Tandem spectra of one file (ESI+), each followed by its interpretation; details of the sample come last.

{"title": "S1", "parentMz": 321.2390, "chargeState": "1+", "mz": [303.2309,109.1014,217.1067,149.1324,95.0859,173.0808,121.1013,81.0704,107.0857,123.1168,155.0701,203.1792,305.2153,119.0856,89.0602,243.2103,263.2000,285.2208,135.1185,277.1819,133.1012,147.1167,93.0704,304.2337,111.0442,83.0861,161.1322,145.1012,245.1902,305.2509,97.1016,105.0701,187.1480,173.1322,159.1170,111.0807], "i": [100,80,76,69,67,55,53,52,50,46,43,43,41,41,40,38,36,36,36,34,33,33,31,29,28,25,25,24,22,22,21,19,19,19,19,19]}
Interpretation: By mass alone: 121.1013 C9H13+, 119.0856 C9H11+, 111.0807 C7H11O+, 111.0442 C6H7O2+, 109.1014 C8H13+, 107.0857 C8H11+, 105.0701 C8H9+, 97.1016 C7H13+, 95.0859 C7H11+, 93.0704 C7H9+, 89.0602 C4H9O2+, 83.0861 C6H11+, 81.0704 C6H9+. Observed at 359 s.

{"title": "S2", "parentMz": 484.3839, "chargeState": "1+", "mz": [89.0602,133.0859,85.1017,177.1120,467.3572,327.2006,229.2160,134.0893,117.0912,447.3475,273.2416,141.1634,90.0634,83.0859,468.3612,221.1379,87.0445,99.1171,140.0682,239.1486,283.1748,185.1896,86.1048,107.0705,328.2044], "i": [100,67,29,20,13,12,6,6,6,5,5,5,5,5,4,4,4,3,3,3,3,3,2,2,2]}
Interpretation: Tentatively CCCCCCCCCCOCCOCCOCCOCCOCCOCCOCCO or a related isomer (C24H50O8, [M+NH4]+). Class: Organooxygen compounds. Observed at 360 s.
Peak formulas, by exact mass: 83.0859 C6H11+; 85.1017 C6H13+; 89.0602 C4H9O2+; 117.0912 C6H13O2+; 133.0859 C6H13O3+; 141.1634 C10H21+; 177.1120 C8H17O4+; 229.2160 C14H29O2+; 327.2006 C14H31O8+; 467.3572 C24H51O8+ (NH3 lost)
Chance of each structure for C24H50O8 [M+NH4]+: CCCCCCCCCCOCCOCCOCCOCCOCCOCCOCCO, p=65%; other, p=35%

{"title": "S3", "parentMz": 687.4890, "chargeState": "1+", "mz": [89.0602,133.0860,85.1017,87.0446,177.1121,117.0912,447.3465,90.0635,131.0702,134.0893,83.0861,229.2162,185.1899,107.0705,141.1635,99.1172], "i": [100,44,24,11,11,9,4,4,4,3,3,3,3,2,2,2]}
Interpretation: Tentatively CCCCCCCCCCOCCOCCOCCOCCOCCOCCOCCOCCOCCOCCOCCOCCO or a related isomer (C34H70O13, [M+H]+). Observed at 362 s.
Peak formulas, by exact mass: 85.1017 C6H13+; 87.0446 C4H7O2+; 89.0602 C4H9O2+; 117.0912 C6H13O2+; 133.0860 C6H13O3+; 177.1121 C8H17O4+
Chance of each structure for C34H70O13 [M+H]+: CCCCCCCCCCOCCOCCOCCOCCOCCOCCOCCOCCOCCOCCOCCOCCO, p=69%; other, p=31%

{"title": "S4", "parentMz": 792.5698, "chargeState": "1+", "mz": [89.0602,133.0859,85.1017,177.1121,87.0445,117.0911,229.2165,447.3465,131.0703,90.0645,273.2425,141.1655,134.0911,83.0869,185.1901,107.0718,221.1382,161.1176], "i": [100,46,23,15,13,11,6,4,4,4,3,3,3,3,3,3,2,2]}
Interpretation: Tentatively CCCCCCCCCCOCCOCCOCCOCCOCCOCCOCCOCCOCCOCCOCCOCCOCCOCCO or a related isomer (C38H78O15, [M+NH4]+). Class: Organooxygen compounds. Observed at 363 s.
Peak formulas, by exact mass: 85.1017 C6H13+; 87.0445 C4H7O2+; 89.0602 C4H9O2+; 117.0911 C6H13O2+; 133.0859 C6H13O3+; 177.1121 C8H17O4+; 229.2165 C14H29O2+
Chance of each structure for C38H78O15 [M+NH4]+: CCCCCCCCCCOCCOCCOCCOCCOCCOCCOCCOCCOCCOCCOCCOCCOCCOCCO, p=69%; other, p=31%

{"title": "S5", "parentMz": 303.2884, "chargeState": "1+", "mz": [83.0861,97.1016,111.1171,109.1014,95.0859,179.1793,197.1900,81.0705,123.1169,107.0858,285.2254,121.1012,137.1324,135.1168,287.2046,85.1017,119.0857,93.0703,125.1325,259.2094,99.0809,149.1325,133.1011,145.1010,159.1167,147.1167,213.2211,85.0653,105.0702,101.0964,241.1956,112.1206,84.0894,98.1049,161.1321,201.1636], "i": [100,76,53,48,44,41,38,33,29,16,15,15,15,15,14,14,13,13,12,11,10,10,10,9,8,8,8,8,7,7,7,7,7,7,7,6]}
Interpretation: Tentative formulas, best first: C18H39O3+ (score 0.43, explains 77%). By mass alone: 101.0964 C6H13O+, 99.0809 C6H11O+, 97.1016 C7H13+, 95.0859 C7H11+, 93.0703 C7H9+, 85.1017 C6H13+, 85.0653 C5H9O+, 83.0861 C6H11+, 81.0705 C6H9+. Observed at 364 s.

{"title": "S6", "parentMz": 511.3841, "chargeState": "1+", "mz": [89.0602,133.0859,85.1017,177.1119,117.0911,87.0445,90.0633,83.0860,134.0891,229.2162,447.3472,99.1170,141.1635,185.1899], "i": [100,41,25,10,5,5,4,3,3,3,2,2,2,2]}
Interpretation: Ion formula probably C26H55O9+. Observed at 366 s.
Peak formulas, by exact mass: 85.1017 C6H13+; 87.0445 C4H7O2+; 89.0602 C4H9O2+; 117.0911 C6H13O2+; 133.0859 C6H13O3+; 177.1119 C8H17O4+
Chance of each structure for C26H54O9 [M+H]+: CCCCCCCCCCOCCOCCOCCOCCOCCOCCOCCOCCO, p=32%; CC(C)CCCCCCCOCCOCCOCCOCCOCCOCCOCCOCCO, p=3%; other, p=65%

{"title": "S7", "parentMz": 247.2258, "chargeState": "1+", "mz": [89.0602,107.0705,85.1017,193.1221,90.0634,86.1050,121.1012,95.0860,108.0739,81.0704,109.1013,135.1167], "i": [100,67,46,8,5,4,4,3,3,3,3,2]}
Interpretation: Tentatively 2-(2-decoxyethoxy)ethanol, CCCCCCCCCCOCCOCCO or a related isomer (C14H30O3, [M+H]+). Class: Organooxygen compounds. Observed at 367 s.
Peak formulas, by exact mass: 85.1017 C6H13+; 107.0705 C4H11O3+
Chance of each structure for C14H30O3 [M+H]+: 2-(2-decoxyethoxy)ethanol, CCCCCCCCCCOCCOCCO, p=60%; 2-[2-(8-methylnonoxy)ethoxy]ethanol, CC(C)CCCCCCCOCCOCCO, p=5%; other, p=35%

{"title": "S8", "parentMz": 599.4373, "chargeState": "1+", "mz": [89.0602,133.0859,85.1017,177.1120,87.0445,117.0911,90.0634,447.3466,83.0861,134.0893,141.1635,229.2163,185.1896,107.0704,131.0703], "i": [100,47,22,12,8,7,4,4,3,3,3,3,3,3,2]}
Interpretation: Tentatively CCCCCCCCCCOCCOCCOCCOCCOCCOCCOCCOCCOCCOCCO or a related isomer (C30H62O11, [M+H]+). Observed at 368 s.
Peak formulas, by exact mass: 85.1017 C6H13+; 87.0445 C4H7O2+; 89.0602 C4H9O2+; 117.0911 C6H13O2+; 133.0859 C6H13O3+; 177.1120 C8H17O4+
Chance of each structure for C30H62O11 [M+H]+: CCCCCCCCCCOCCOCCOCCOCCOCCOCCOCCOCCOCCOCCO, p=58%; CCCCCCC(CCC)OCCOCCOCCOCCOCCOCCOCCOCCOCCOCCO, p=3%; other, p=39%

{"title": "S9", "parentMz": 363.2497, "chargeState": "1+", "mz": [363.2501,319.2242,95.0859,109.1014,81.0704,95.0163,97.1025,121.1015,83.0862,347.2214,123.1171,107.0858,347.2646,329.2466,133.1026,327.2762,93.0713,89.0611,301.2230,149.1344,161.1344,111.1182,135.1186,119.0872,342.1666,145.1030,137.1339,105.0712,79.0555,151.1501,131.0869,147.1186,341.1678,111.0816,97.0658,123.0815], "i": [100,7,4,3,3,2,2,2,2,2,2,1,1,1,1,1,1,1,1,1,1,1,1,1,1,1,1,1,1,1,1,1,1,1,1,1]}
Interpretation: C20H36NaO4+; most likely C20H36O4 as [M+Na]+. No structure assigned. Observed at 369 s.

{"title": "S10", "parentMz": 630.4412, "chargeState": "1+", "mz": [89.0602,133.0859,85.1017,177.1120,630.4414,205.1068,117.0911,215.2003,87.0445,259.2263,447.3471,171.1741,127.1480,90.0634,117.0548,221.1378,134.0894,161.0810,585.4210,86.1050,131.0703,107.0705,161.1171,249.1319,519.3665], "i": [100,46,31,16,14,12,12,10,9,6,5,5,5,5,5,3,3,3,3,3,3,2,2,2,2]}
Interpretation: Tentative formulas, best first: C30H64NO12+ (score 0.31, explains 87%). By mass alone: 133.0859 C6H13O3+, 127.1480 C9H19+, 117.0911 C6H13O2+, 89.0602 C4H9O2+, 87.0445 C4H7O2+, 85.1017 C6H13+. Observed at 373 s.

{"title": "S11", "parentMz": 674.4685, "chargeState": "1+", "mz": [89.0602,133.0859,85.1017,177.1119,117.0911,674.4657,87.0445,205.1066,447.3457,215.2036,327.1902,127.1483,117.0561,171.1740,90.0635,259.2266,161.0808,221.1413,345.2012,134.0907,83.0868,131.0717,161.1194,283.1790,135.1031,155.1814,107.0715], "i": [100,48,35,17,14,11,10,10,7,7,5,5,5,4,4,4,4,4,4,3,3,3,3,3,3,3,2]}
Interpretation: C32H68NO13+; most likely C32H64O13 as [M+NH4]+. No structure assigned. Observed at 375 s.
Peak formulas, by exact mass: 85.1017 C6H13+; 87.0445 C4H7O2+; 89.0602 C4H9O2+; 117.0911 C6H13O2+; 127.1483 C9H19+; 133.0859 C6H13O3+; 171.1740 C11H23O+; 177.1119 C8H17O4+; 205.1066 C9H17O5+; 259.2266 C15H31O3+; 674.4657 precursor
Chance of each structure for C32H64O13 [M+NH4]+: CCCCCCCCOCCOCCOCCOCCOCCOCCOCCOCCOCCOCCOCCOC(C)=O, p=7%; CCCCCCOCCOCCOCCOCCOCCOCCOCCOCCOCCOCCOCC(=O)OC(C)(C)C, p=4%; CCCCCCCCOCCOCCOCCOCCOCCOCCOCCOCCOCCOCCOCCC(=O)OC, p=4%; CCCCCCCCCC(=O)OCCOCCOCCOCCOCCOCCOCCOCCOCCOCCOCCO, p=3%; CCCCCCCCCCOCCOCCOCCOCCOCCOCCOCCOCCOCCOCCOCC(=O)O, p=3%; other, p=79%

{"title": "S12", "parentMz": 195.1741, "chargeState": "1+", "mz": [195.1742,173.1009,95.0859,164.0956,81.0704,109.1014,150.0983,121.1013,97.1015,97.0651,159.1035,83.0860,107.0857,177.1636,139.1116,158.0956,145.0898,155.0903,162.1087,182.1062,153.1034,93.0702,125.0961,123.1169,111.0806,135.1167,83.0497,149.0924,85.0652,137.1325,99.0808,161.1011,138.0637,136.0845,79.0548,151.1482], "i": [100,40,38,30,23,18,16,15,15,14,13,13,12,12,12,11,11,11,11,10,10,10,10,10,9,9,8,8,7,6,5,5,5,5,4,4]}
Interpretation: Composition C13H23O+; not identified further. Observed at 375 s.
Peak formulas, by exact mass: 79.0548 C6H7+; 81.0704 C6H9+; 83.0497 C5H7O+; 83.0860 C6H11+; 85.0652 C5H9O+; 93.0702 C7H9+; 95.0859 C7H11+; 97.0651 C6H9O+ (C7H14 lost); 97.1015 C7H13+ (C6H10O lost); 99.0808 C6H11O+ (C7H12 lost); 107.0857 C8H11+ (C5H12O lost); 109.1014 C8H13+ (C5H10O lost); 111.0806 C7H11O+ (C6H12 lost); 121.1013 C9H13+ (C4H10O lost); 125.0961 C8H13O+ (C5H10 lost); 135.1167 C10H15+ (C3H8O lost); 137.1325 C10H17+ (C3H6O lost); 139.1116 C9H15O+ (C4H8 lost); 151.1482 C11H19+ (C2H4O lost); 177.1636 C13H21+ (H2O lost); 195.1742 precursor

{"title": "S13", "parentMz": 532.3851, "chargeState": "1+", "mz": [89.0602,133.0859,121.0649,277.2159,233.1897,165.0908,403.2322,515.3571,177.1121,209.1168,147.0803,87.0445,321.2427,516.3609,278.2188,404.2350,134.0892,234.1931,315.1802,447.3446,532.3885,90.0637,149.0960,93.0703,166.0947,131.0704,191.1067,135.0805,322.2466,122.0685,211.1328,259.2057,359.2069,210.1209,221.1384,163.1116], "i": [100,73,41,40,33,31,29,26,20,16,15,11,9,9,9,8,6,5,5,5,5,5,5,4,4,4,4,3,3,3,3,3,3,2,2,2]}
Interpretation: [M+NH4]+ of C28H50O8, probably CC(C)(C)CC(C)(C)c1ccc(OCCOCCOCCOCCOCCOCCOCCO)cc1. Observed at 376 s.
Peak formulas, by exact mass: 87.0445 C4H7O2+; 93.0703 C7H9+; 121.0649 C8H9O+; 147.0803 C10H11O+; 149.0960 C10H13O+; 165.0908 C10H13O2+; 209.1168 C12H17O3+; 233.1897 C16H25O+; 277.2159 C18H29O2+; 315.1802 C16H27O6+; 403.2322 C20H35O8+; 515.3571 C28H51O8+ (NH3 lost); 532.3885 precursor
Chance of each structure for C28H50O8 [M+NH4]+: CC(C)(C)CC(C)(C)c1ccc(OCCOCCOCCOCCOCCOCCOCCO)cc1, p=75%; other, p=25%

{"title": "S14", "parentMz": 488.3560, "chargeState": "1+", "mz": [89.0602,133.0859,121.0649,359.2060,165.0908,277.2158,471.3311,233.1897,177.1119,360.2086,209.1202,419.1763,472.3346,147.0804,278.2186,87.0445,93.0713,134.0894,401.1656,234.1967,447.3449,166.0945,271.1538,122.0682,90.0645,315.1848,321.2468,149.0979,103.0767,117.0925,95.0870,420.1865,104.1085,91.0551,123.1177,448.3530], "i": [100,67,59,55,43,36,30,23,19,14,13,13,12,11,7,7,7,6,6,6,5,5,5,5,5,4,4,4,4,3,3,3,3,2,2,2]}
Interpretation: [M+NH4]+ of C26H46O7, probably CC(C)(C)CC(C)(C)c1ccc(OCCOCCOCCOCCOCCOCCO)cc1. Observed at 378 s.
Peak formulas, by exact mass: 87.0445 C4H7O2+; 121.0649 C8H9O+; 147.0804 C10H11O+; 165.0908 C10H13O2+; 209.1202 C15H15N+•; 233.1897 C16H25O+; 271.1538 C14H23O5+; 359.2060 C18H31O7+; 471.3311 C26H47O7+ (NH3 lost)
Chance of each structure for C26H46O7 [M+NH4]+: CC(C)(C)CC(C)(C)c1ccc(OCCOCCOCCOCCOCCOCCO)cc1, p=76%; other, p=24%

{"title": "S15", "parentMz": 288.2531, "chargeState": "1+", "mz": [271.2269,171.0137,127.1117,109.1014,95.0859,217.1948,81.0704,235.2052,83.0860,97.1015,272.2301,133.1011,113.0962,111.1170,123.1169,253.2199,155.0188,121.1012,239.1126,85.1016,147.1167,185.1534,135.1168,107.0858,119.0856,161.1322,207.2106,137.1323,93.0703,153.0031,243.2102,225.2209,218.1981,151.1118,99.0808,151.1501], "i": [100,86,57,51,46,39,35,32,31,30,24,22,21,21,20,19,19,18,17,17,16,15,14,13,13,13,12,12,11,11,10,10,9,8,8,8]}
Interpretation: C16H34NO3+; most likely C16H30O3 as [M+NH4]+. No structure assigned. Observed at 379 s.
Peak formulas, by exact mass: 81.0704 C6H9+; 83.0860 C6H11+; 85.1016 C6H13+; 93.0703 C7H9+; 95.0859 C7H11+; 97.1015 C7H13+; 99.0808 C6H11O+; 107.0858 C8H11+; 109.1014 C8H13+; 111.1170 C8H15+; 113.0962 C7H13O+; 119.0856 C9H11+; 121.1012 C9H13+; 127.1117 C8H15O+; 133.1011 C10H13+; 135.1168 C10H15+; 137.1323 C10H17+; 147.1167 C11H15+; 151.1118 C10H15O+; 185.1534 C11H21O2+; 207.2106 C15H27+ (CH7NO3 lost); 217.1948 C16H25+ (H9NO3 lost); 225.2209 C15H29O+ (CH5NO2 lost); 235.2052 C16H27O+ (2 H2O + NH3 lost); 271.2269 C16H31O3+ (NH3 lost)

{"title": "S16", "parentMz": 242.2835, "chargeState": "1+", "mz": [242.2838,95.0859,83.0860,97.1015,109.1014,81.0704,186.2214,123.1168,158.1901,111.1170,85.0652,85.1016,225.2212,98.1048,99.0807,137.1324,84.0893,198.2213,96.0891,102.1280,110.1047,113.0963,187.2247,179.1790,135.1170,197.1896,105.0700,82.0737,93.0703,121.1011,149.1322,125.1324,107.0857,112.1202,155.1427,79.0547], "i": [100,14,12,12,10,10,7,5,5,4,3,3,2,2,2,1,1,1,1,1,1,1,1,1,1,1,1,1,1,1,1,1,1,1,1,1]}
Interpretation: Composition C16H36N+; not identified further. Observed at 380 s.

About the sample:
MS platform: Q Exactive
Study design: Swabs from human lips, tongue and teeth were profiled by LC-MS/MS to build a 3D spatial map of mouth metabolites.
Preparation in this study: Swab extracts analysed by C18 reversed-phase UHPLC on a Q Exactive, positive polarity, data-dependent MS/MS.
Method: C18 RP-UHPLC, Q Exactive, positive mode
Run type: standard
Title: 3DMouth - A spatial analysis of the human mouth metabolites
Tags: Human, Swab, Mouth, Teeth
MassIVE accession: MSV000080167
